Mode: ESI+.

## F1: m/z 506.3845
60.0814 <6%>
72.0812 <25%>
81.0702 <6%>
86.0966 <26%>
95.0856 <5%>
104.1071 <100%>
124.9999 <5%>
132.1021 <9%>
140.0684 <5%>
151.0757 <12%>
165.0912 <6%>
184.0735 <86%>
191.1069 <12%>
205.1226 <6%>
Fragments with one fitting formula: 151.0757 C9H11O2+, 132.1021 C6H14NO2+, 104.1071 C5H14NO+, 86.0966 C5H12N+, 81.0702 C6H9+, 72.0812 C4H10N+. Commonly read as 104.1071 (choline), though other structures fit. No confident formula. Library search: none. Observed at 5.0 min.

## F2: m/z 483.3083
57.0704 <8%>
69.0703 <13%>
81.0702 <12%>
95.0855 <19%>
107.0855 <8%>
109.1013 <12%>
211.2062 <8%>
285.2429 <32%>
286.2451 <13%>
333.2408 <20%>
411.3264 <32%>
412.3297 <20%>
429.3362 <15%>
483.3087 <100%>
Fragments with one fitting formula: 109.1013 C8H13+, 107.0855 C8H11+, 95.0855 C7H11+, 81.0702 C6H9+, 69.0703 C5H9+, 57.0704 C4H9+. No confident formula. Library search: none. Observed at 5.0 min.

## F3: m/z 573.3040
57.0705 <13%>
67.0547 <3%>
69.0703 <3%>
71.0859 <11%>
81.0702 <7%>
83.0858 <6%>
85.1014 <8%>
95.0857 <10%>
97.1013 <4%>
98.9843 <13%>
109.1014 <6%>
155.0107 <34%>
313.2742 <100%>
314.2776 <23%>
Probably LPI 16:0, C25H49O12P, as [M+H]+. (p = 0.78). Observed at 5.0 min.
Peak assignments: 57.0705: C4H9+ | 71.0859: C5H11+ | 81.0702: C6H9+ | 83.0858: C6H11+ | 85.1014: C6H13+ | 95.0857: C7H11+ | 98.9843: H4O4P+ | 109.1014: C8H13+ | 155.0107: C3H8O5P+ | 313.2742: C19H37O3+

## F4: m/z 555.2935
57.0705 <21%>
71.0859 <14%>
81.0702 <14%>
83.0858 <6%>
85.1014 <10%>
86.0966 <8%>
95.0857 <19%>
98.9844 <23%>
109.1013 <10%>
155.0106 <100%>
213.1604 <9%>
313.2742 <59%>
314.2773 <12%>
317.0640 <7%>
A weak lead: LPI 16:0, C25H49O12P, [M+H-H2O]+. (p = 0.51). Observed at 5.0 min.
Peak assignments: 57.0705: C4H9+ | 71.0859: C5H11+ | 81.0702: C6H9+ | 83.0858: C6H11+ | 85.1014: C6H13+ | 95.0857: C7H11+ | 98.9844: H4O4P+ | 109.1013: C8H13+ | 155.0106: C3H8O5P+ | 313.2742: C19H37O3+ | 317.0640: C9H18O10P+

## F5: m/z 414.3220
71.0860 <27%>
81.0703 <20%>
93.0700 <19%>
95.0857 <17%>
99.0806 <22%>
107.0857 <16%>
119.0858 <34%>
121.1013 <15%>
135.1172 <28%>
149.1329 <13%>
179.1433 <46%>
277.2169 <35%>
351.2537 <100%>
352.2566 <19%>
Ion C23H44NO5+, likely [M+NH4]+ of C23H40O5; structure open. (p = 0.87). Observed at 5.0 min.
Peak assignments: 71.0860: C5H11+ | 81.0703: C6H9+ | 93.0700: C7H9+ | 95.0857: C7H11+ | 99.0806: C6H11O+ | 107.0857: C8H11+ | 119.0858: C9H11+ | 135.1172: C10H15+ | 149.1329: C11H17+ | 179.1433: C12H19O+ | 351.2537: C21H35O4+ (loss of C2H9NO)

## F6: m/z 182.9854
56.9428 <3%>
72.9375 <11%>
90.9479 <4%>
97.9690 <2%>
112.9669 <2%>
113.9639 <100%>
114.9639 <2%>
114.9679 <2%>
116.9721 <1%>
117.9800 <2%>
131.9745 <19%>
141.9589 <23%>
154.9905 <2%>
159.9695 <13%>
Likely inorganic or metal-containing ion. (p = 0.80). Observed at 5.0 min.

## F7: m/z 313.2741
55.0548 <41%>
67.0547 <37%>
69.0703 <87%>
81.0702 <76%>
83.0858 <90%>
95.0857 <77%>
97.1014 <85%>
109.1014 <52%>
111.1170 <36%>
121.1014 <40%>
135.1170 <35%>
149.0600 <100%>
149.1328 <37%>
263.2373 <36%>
Ion formula C19H37O3+; adduct and structure open. Class: Fatty Acyls. May be an in-source fragment. (p = 1.00). Observed at 5.0 min.
Peak assignments: 55.0548: C4H7+ | 67.0547: C5H7+ | 69.0703: C5H9+ | 81.0702: C6H9+ | 83.0858: C6H11+ | 95.0857: C7H11+ | 97.1014: C7H13+ | 109.1014: C8H13+ | 111.1170: C8H15+ | 135.1170: C10H15+ | 149.1328: C11H17+ | 263.2373: C18H31O+ (loss of CH6O2)

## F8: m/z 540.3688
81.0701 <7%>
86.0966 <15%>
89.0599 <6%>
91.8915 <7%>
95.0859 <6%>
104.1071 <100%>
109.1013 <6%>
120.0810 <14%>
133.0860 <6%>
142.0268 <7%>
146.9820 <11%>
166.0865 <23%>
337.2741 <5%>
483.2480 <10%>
Likely Phenylalanine conjugated chenodeoxycholic acid, CC(CCC(=O)NC(Cc1ccccc1)C(=O)O)C1CCC2C3C(O)CC4CC(O)CCC4(C)C3CCC12C or a close isomer (C33H49NO5, [M+H]+). Class: Steroids and steroid derivatives. This scan alone may not settle the call. (p = 0.87). Observed at 5.0 min.
Peak assignments: 81.0701: C6H9+ | 86.0966: C5H12N+ | 95.0859: C7H11+ | 104.1071: C5H14NO+ | 109.1013: C8H13+ | 120.0810: C8H10N+ | 166.0865: C9H12NO2+ | 337.2741: C21H37O3+
Structure candidates for C33H49NO5 [M+H]+, most likely first: Phe-DCA, CC(CCC(=O)NC(Cc1ccccc1)C(=O)O)C1CCC2C3CCC4CC(O)CCC4(C)C3CC(O)C12C, p=0.09 | Phenylalanine conjugated chenodeoxycholic acid, CC(CCC(=O)NC(Cc1ccccc1)C(=O)O)C1CCC2C3C(O)CC4CC(O)CCC4(C)C3CCC12C, p=0.07 | other, p=0.84

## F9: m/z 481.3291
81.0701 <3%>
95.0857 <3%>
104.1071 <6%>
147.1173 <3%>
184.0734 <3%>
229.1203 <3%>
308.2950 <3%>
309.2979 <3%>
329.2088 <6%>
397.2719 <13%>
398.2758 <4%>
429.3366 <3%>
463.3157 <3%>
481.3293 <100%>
Fragments with one fitting formula: 147.1173 C11H15+, 104.1071 C5H14NO+, 95.0857 C7H11+, 81.0701 C6H9+. Commonly read as 104.1071 (choline), though other structures fit. No confident formula. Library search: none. Observed at 5.0 min.

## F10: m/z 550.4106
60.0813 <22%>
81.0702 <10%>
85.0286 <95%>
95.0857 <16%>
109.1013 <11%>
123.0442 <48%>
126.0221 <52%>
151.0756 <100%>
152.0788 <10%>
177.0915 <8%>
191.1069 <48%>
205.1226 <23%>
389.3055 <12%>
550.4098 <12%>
Ion C32H56NO6+, likely [M+H]+ of C32H55NO6; structure open. This scan alone may not settle the call. (p = 0.91). Observed at 5.1 min.
Peak assignments: 60.0813: C3H10N+ | 81.0702: C6H9+ | 85.0286: C4H5O2+ | 95.0857: C7H11+ | 109.1013: C8H13+ | 123.0442: C7H7O2+ | 151.0756: C9H11O2+ | 177.0915: C11H13O2+ | 191.1069: C12H15O2+ | 205.1226: C13H17O2+ | 389.3055: C25H41O3+ | 550.4098: C32H56NO6+ (precursor)
Structure candidates for C32H55NO6 [M+H]+, most likely first: C[N+](C)(C)CC(CC(=O)[O-])OC(=O)CCCCCCCCCCCCCCCCCCc1cc(O)cc(O)c1 (in silico), p=0.20 | other, p=0.80

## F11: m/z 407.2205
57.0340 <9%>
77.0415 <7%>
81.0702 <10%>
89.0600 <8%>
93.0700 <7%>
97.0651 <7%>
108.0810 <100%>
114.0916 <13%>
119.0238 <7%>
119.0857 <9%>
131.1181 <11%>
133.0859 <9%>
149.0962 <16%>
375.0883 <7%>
Fragments with one fitting formula: 149.0962 C10H13O+, 133.0859 C6H13O3+, 131.1181 C6H15N2O+, 119.0857 C9H11+, 114.0916 C6H12NO+, 108.0810 C7H10N+, 97.0651 C6H9O+, 93.0700 C7H9+, 89.0600 C4H9O2+, 81.0702 C6H9+, 57.0340 C3H5O+. No confident formula. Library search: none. Observed at 5.1 min.

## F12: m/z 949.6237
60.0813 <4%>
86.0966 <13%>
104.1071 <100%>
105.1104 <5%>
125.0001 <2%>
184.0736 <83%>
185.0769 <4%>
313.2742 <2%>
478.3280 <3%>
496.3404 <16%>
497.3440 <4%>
Fragments with one fitting formula: 104.1071 C5H14NO+, 86.0966 C5H12N+. Commonly read as 104.1071 (choline), though other structures fit. No confident formula. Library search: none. Observed at 5.1 min.

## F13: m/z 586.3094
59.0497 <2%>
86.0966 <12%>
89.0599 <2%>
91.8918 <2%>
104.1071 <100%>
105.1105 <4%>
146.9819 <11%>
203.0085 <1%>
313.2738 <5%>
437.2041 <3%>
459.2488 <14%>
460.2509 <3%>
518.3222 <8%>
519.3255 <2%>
Fragments with one fitting formula: 104.1071 C5H14NO+, 86.0966 C5H12N+. Commonly read as 104.1071 (choline), though other structures fit. No confident formula. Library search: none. Observed at 5.1 min.

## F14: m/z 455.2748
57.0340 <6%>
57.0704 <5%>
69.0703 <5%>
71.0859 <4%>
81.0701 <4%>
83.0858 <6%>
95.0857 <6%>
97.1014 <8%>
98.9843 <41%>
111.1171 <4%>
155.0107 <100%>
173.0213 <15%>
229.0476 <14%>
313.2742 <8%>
Fragments with one fitting formula: 97.1014 C7H13+, 95.0857 C7H11+, 83.0858 C6H11+, 57.0704 C4H9+, 57.0340 C3H5O+. No confident formula. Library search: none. Observed at 5.1 min.

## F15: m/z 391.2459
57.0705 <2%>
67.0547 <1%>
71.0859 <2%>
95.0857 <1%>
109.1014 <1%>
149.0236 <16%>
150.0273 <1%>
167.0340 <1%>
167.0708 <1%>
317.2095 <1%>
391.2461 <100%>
Ion C21H36NaO5+, likely [M+Na]+ of C21H36O5; structure open. This scan alone may not settle the call. (p = 0.88). Observed at 5.1 min.
Peak assignments: 57.0705: C4H9+ | 71.0859: C5H11+ | 95.0857: C7H11+ | 109.1014: C8H13+ | 149.0236: C8H5O3+ | 167.0340: C8H7O4+ | 391.2461: C21H36NaO5+ (precursor)

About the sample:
Species: Mus musculus
Acquired on: Q Exactive
Preparation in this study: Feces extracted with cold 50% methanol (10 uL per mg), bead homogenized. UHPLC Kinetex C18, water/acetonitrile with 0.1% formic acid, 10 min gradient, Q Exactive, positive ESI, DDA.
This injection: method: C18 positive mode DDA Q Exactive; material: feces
Project: Maternal Infant Mouse Antibiotics
Tags: antibiotics, milk
Accession: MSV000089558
